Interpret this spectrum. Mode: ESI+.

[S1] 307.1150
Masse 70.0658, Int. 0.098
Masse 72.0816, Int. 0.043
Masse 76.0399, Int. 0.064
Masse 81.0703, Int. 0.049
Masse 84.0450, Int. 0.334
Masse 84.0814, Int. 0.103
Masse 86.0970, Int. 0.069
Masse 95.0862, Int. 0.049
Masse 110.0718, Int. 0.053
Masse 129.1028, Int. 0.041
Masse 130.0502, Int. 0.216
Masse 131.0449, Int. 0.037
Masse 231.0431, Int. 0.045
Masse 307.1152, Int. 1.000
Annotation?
Small ions: 130.0502 C5H8NO3+, 129.1028 C6H13N2O+, 110.0718 C5H8N3+, 95.0862 C7H11+, 86.0970 C5H12N+, 84.0814 C5H10N+, 84.0450 C4H6NO+, 81.0703 C6H9+, 76.0399 C2H6NO2+, 72.0816 C4H10N+, 70.0658 C4H8N+. Formula candidates: C12H15N6O4+ 0.11. Eluted at 2.0 min.

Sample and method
Source: Mus musculus
Mass spectrometer: Q Exactive Plus
Preparation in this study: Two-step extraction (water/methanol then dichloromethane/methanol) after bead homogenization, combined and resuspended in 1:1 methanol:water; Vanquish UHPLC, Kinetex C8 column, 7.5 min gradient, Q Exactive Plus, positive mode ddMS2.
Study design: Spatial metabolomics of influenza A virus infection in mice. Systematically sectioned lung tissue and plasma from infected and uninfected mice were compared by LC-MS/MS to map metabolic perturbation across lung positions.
Health: influenza
Extract: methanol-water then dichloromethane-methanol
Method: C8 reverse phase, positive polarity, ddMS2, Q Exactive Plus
Material: lung tissue
Latitude and longitude as deposited: 35.19 N, 97.44 W
Treatment: influenza A virus infection
Study: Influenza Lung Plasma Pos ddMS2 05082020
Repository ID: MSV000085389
